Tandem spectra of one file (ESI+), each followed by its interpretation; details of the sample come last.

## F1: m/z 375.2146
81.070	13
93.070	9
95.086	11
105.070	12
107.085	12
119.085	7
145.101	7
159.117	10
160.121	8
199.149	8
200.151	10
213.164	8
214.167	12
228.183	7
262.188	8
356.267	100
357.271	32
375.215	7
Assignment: Ion formula probably C20H32NaO5+. This scan alone may not settle the call. Some main peaks are unassigned, so the spectrum may be mixed. tR 4.2 min.

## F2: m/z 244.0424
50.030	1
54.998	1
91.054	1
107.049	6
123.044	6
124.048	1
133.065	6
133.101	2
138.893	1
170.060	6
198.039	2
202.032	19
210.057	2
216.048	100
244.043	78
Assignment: Ion formula probably C13H10NO2S+. tR 4.2 min.
Fragment ions: 244.043 precursor | 216.048 C12H10NOS+ loss of CO | 202.032 C11H8NOS+ loss of C2H2O | 170.060 C11H8NO+ loss of C2H2OS | 123.044 C7H7O2+ | 107.049 C7H7O+

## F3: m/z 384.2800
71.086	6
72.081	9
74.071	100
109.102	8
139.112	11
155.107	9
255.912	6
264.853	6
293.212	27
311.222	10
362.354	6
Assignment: Small ions: 155.107 C9H15O2+, 139.112 C9H15O+, 109.102 C8H13+, 74.071 C2H8N3+, 72.081 C4H10N+, 71.086 C5H11+. tR 4.3 min.

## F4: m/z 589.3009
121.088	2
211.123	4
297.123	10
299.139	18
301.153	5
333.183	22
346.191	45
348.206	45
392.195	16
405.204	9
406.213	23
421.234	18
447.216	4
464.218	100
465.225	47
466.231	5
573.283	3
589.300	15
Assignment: Likely formula C33H40N4O6 ([M+H]+, ion C33H41N4O6+). Class: Tetrapyrroles and derivatives. tR 4.3 min.
Fragment ions: 589.300 precursor | 464.218 C26H30N3O5+ | 421.234 C22H33N2O6+ | 406.213 C24H28N3O3+ | 392.195 C23H26N3O3+ | 348.206 C22H26N3O+ | 346.191 C22H24N3O+ | 333.183 C21H23N3O+• | 299.139 C17H19N2O3+ | 297.123 C17H17N2O3+
Possible structures for C33H40N4O6 [M+H]+ (probability): CC=C1C(=CC2=NC(=Cc3[nH]c(CC4NC(=O)C(CC)=C4C)c(C)c3CCC(=O)O)C(CCC(=O)O)=C2C)NC(=O)C1C (in silico), p=0.10 | something else, p=0.90

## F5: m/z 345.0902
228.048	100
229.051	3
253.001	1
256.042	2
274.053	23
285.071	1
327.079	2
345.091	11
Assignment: Tentative formulas, best first: C17H17N2O4S+ 0.64; C11H18N2NaO9+ 0.36. Top candidate: [M+H]+ of C17H16N2O4S. Assuming C17H17N2O4S+: assigned ions: 274.053 C14H12NO3S+, 228.048 C13H10NOS+. tR 4.4 min.

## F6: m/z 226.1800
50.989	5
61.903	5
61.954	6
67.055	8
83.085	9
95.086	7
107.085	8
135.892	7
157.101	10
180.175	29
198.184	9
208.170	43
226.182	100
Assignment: Likely formula C13H23NO2 ([M+H]+, ion C13H24NO2+). tR 4.3 min.
Fragment ions: 226.182 precursor | 208.170 C13H22NO+ loss of H2O | 180.175 C12H22N+ loss of CH2O2 | 107.085 C8H11+ | 95.086 C7H11+ | 83.085 C6H11+ | 67.055 C5H7+

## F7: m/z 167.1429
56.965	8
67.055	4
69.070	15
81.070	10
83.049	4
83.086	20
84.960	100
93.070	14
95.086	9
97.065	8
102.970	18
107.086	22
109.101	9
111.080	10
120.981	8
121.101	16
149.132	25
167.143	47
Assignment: The ion is C11H19O+. tR 4.4 min.
Fragment ions: 167.143 precursor | 149.132 C11H17+ loss of H2O | 121.101 C9H13+ loss of C2H6O | 111.080 C7H11O+ loss of C4H8 | 109.101 C8H13+ loss of C3H6O | 107.086 C8H11+ loss of C3H8O | 97.065 C6H9O+ loss of C5H10 | 95.086 C7H11+ loss of C4H8O | 93.070 C7H9+ loss of C4H10O | 83.086 C6H11+ loss of C5H8O | 83.049 C5H7O+ loss of C6H12 | 81.070 C6H9+ loss of C5H10O | 69.070 C5H9+ loss of C6H10O | 67.055 C5H7+

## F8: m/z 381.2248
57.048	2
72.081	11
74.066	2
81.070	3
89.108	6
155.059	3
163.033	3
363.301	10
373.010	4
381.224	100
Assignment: Small ions: 89.108 C4H13N2+, 81.070 C6H9+, 72.081 C4H10N+. tR 4.1 min.

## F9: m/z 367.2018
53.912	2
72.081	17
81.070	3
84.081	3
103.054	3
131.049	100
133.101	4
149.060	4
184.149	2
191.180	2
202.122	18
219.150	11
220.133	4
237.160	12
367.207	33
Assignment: Likely formula C22H26N2O3 ([M+H]+, ion C22H27N2O3+). tR 4.2 min.
Fragment ions: 237.160 C13H21N2O2+ | 220.133 C13H18NO2+ | 219.150 C13H19N2O+ | 202.122 C13H16NO+ | 131.049 C9H7O+ | 72.081 C4H10N+
Possible structures for C22H26N2O3 [M+H]+ (probability): O=C(C=Cc1ccccc1)NCCCCNC(=O)CCc1ccc(O)cc1 (in silico), p=0.13 | O=C(C=Cc1ccccc1)NCCCCNC(=O)C(O)Cc1ccccc1 (in silico), p=0.05 | something else, p=0.82

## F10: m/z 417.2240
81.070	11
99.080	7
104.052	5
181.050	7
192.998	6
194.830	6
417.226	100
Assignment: Ion formula probably C22H34NaO6+. tR 4.1 min.
Fragment ions: 417.226 precursor | 181.050 C9H9O4+ | 99.080 C6H11O+ | 81.070 C6H9+

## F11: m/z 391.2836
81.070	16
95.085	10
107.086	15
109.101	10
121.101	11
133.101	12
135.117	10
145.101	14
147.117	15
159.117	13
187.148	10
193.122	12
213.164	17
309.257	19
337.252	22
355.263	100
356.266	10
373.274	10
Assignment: Likely formula C24H38O4 ([M+H]+, ion C24H39O4+). Class: Steroids and steroid derivatives. tR 4.2 min.
Fragment ions: 373.274 C24H37O3+ loss of H2O | 355.263 C24H35O2+ loss of 2 H2O | 337.252 C24H33O+ loss of 3 H2O | 309.257 C23H33+ loss of CH6O4 | 213.164 C16H21+ | 193.122 C12H17O2+ | 187.148 C14H19+ | 159.117 C12H15+ | 147.117 C11H15+ | 145.101 C11H13+ | 135.117 C10H15+ | 133.101 C10H13+ | 121.101 C9H13+ | 109.101 C8H13+ | 107.086 C8H11+ | 95.085 C7H11+ | 81.070 C6H9+
Possible structures for C24H38O4 [M+H]+ (probability): 3alpha,12beta-Dihydroxy-5beta-chol-9(11)-en-24-oic Acid, CC(CCC(=O)O)C1CCC2C3CCC4CC(O)CCC4(C)C3=CC(O)C12C, p=0.15 | 3beta-Hydroxy-11-oxo-5beta-cholan-24-oic Acid, CC(CCC(=O)O)C1CCC2C3CCC4CC(O)CCC4(C)C3C(=O)CC12C, p=0.08 | 3alpha,7beta-Dihydroxy-5beta-chol-22-en-24-oic Acid, CC(C=CC(=O)O)C1CCC2C3C(O)CC4CC(O)CCC4(C)C3CCC12C, p=0.06 | 7beta-Hydroxy-12-oxo-5beta-cholan-24-oic Acid, CC(CCC(=O)O)C1CCC2C3C(O)CC4CCCCC4(C)C3CC(=O)C12C, p=0.05 | 3beta,6beta-Dihydroxychol-4-en-24-oic Acid, CC(CCC(=O)O)C1CCC2C3CC(O)C4=CC(O)CCC4(C)C3CCC12C, p=0.04 | something else, p=0.62

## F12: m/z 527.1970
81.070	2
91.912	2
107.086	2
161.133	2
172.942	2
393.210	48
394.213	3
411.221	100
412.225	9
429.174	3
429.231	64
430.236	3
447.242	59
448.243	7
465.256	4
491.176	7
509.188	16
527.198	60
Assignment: Tentative formulas, best first: C25H36ClN2O6S+ 0.13. Precursor loses H2O to 509.188, SO3 to 447.242. tR 4.3 min.

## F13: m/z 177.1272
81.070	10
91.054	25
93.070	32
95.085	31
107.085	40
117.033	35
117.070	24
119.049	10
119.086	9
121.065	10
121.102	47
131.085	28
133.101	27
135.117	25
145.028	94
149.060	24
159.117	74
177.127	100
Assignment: The ion is C12H17O+. This scan alone may not settle the call. tR 4.3 min.
Fragment ions: 177.127 precursor | 159.117 C12H15+ loss of H2O | 135.117 C10H15+ loss of C2H2O | 133.101 C10H13+ loss of C2H4O | 131.085 C10H11+ loss of C2H6O | 121.102 C9H13+ loss of C3H4O | 121.065 C8H9O+ loss of C4H8 | 119.086 C9H11+ loss of C3H6O | 119.049 C8H7O+ loss of C4H10 | 117.070 C9H9+ loss of C3H8O | 107.085 C8H11+ loss of C4H6O | 95.085 C7H11+ loss of C5H6O | 93.070 C7H9+ loss of C5H8O | 91.054 C7H7+ loss of C5H10O | 81.070 C6H9+ loss of C6H8O

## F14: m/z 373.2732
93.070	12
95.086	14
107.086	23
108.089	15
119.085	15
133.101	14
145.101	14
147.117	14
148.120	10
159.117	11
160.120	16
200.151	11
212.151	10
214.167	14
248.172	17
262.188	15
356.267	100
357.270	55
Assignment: Ion formula probably C24H37O3+. Some main peaks are unassigned, so the spectrum may be mixed. tR 4.3 min.

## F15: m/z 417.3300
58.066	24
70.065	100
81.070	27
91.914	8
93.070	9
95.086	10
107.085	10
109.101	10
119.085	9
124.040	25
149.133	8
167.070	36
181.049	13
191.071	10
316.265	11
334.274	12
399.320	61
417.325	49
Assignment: Tentative formulas, best first: C22H45N2O5+ 0.89. Top candidate: [M+H]+ of C22H44N2O5. Assuming C22H45N2O5+: peaks explained: 399.320 C22H43N2O4+, 334.274 C21H36NO2+, 191.071 C11H11O3+, 181.049 C9H9O4+, 167.070 C9H11O3+, 149.133 C11H17+, 124.040 C6H6NO2+, 119.085 C9H11+, 109.101 C8H13+, 107.085 C8H11+, 95.086 C7H11+, 93.070 C7H9+, 81.070 C6H9+, 70.065 C4H8N+, 58.066 C3H8N+. Precursor loses H2O to 399.320. tR 4.3 min.

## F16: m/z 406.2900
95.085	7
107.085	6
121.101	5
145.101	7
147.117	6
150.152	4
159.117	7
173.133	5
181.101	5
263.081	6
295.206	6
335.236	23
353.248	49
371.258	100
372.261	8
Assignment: Ion formula probably C22H41NNaO4+. This ion alone may not settle the call. tR 4.2 min.

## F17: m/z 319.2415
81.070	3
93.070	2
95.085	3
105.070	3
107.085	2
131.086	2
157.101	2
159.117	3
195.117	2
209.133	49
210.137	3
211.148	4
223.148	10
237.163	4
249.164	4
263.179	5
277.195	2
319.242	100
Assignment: Ion formula probably C24H31+. The call may need more than this one scan. tR 4.2 min.
Fragment ions: 319.242 precursor | 277.195 C21H25+ loss of C3H6 | 263.179 C20H23+ loss of C4H8 | 249.164 C19H21+ loss of C5H10 | 237.163 C18H21+ loss of C6H10 | 223.148 C17H19+ loss of C7H12 | 211.148 C16H19+ | 209.133 C16H17+ | 195.117 C15H15+ | 159.117 C12H15+ | 157.101 C12H13+ | 131.086 C10H11+ | 107.085 C8H11+ | 105.070 C8H9+ | 95.085 C7H11+ | 93.070 C7H9+ | 81.070 C6H9+

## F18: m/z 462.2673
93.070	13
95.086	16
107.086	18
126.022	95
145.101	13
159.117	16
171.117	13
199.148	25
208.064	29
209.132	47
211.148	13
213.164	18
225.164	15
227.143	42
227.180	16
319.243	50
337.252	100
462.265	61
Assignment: Ion formula probably C26H40NO4S+. tR 4.3 min.
Fragment ions: 462.265 precursor | 337.252 C24H33O+ | 319.243 C24H31+ | 227.180 C17H23+ | 227.143 C16H19O+ | 225.164 C17H21+ | 213.164 C16H21+ | 211.148 C16H19+ | 209.132 C16H17+ | 208.064 C7H14NO4S+ | 199.148 C15H19+ | 171.117 C13H15+ | 159.117 C12H15+ | 145.101 C11H13+ | 126.022 C2H8NO3S+ | 107.086 C8H11+ | 95.086 C7H11+ | 93.070 C7H9+

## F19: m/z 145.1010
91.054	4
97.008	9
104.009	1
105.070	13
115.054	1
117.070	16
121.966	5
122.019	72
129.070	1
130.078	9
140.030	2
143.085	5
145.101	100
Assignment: The ion is C11H13+. tR 4.2 min.

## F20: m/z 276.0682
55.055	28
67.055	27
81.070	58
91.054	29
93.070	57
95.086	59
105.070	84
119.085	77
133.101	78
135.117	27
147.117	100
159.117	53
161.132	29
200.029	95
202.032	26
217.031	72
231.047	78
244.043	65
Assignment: Ion formula probably C14H14NO3S+. This scan alone may not settle the call. tR 4.2 min.
Fragment ions: 244.043 C13H10NO2S+ loss of CH4O | 231.047 C13H11O2S+ loss of CH3NO | 217.031 C12H9O2S+ loss of C2H5NO | 200.029 C12H8OS+• | 119.085 C9H11+ | 105.070 C8H9+ | 93.070 C7H9+ | 91.054 C7H7+ | 81.070 C6H9+ | 67.055 C5H7+ | 55.055 C4H7+

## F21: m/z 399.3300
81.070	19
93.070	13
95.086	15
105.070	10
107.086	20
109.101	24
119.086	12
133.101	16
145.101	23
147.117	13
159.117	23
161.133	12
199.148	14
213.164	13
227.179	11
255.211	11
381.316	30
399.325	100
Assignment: Small ions: 161.133 C12H17+, 159.117 C12H15+, 147.117 C11H15+, 145.101 C11H13+, 133.101 C10H13+, 119.086 C9H11+, 109.101 C8H13+, 107.086 C8H11+, 105.070 C8H9+, 95.086 C7H11+, 93.070 C7H9+, 81.070 C6H9+. tR 4.4 min.

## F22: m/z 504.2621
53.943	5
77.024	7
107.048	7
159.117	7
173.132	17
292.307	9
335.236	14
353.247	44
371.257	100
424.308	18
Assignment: The ion is C24H42NO8S+. This scan alone may not settle the call. Some main peaks are unassigned, so the spectrum may be mixed. tR 4.2 min.

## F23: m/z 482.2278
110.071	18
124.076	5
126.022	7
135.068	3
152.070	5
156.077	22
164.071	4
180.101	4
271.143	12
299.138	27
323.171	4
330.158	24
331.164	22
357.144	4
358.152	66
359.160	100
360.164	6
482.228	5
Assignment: Likely formula C26H31N3O6 ([M+H]+, ion C26H32N3O6+). Class: Tetrapyrroles and derivatives. This scan alone may not settle the call. tR 4.1 min.
Fragment ions: 482.228 precursor | 359.160 C19H23N2O5+ | 358.152 C19H22N2O5+• | 331.164 C18H23N2O4+ | 330.158 C18H22N2O4+• | 299.138 C17H19N2O3+ | 271.143 C16H19N2O2+ | 156.077 C6H10N3O2+ | 152.070 C8H10NO2+ | 124.076 C7H10NO+ | 110.071 C5H8N3+

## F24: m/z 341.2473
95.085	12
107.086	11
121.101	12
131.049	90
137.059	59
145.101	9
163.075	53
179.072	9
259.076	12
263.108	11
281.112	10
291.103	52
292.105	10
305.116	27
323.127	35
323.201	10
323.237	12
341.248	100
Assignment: Ion formula probably C23H33O2+. This scan alone may not settle the call. tR 4.2 min.
Fragment ions: 341.248 precursor | 323.237 C23H31O+ loss of H2O | 163.075 C10H11O2+ | 145.101 C11H13+ | 137.059 C8H9O2+ | 131.049 C9H7O+ | 121.101 C9H13+ | 107.086 C8H11+ | 95.085 C7H11+
Possible structures for C23H32O2 [M+H]+ (probability): C#CC1(C(C)=O)CCC2C3CCC4CC(=O)CCC4(C)C3CCC21C, p=0.11 | C=CC1=CCC2C3CC=C4CC(OC(C)=O)CCC4(C)C3CCC12C, p=0.03 | something else, p=0.86

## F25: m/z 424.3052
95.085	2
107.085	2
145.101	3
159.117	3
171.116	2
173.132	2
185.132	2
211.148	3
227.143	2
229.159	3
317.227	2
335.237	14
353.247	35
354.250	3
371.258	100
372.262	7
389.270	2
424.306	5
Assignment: [M+NH4]+ of C24H38O5; probably 3-Dehydrocholic acid, CC(CCC(=O)O)C1CCC2C3C(O)CC4CC(=O)CCC4(C)C3CC(O)C12C or a near isomer. Class: Steroids and steroid derivatives. tR 4.2 min.
Fragment ions: 424.306 precursor | 371.258 C24H35O3+ loss of 2 H2O + NH3 | 353.247 C24H33O2+ loss of H9NO3 | 335.237 C24H31O+ loss of H11NO4
Possible structures for C24H38O5 [M+NH4]+ (probability): 3-Dehydrocholic acid, CC(CCC(=O)O)C1CCC2C3C(O)CC4CC(=O)CCC4(C)C3CC(O)C12C, p=0.39 | something else, p=0.61

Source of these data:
Organism: Mus musculus
Instrument: Q Exactive
Preparation in this study: Fecal pellets extracted in 50% methanol with bead homogenization, dried and resuspended in 50% methanol with sulfadimethoxine. Injected 5 uL on a C18 Kinetex column, water/acetonitrile with formic acid, Q Exactive positive mode DDA.
Setting: normal light:dark cycle
Material: feces
Treatment: vehicle (borate-buffered saline)
Time: day -1
Strain: C57BL/6N
Social defeat: SD
Method: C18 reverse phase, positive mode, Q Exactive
Latitude and longitude as deposited: 40.10 N, 107.25 W
Project: ONR Primary - Stool
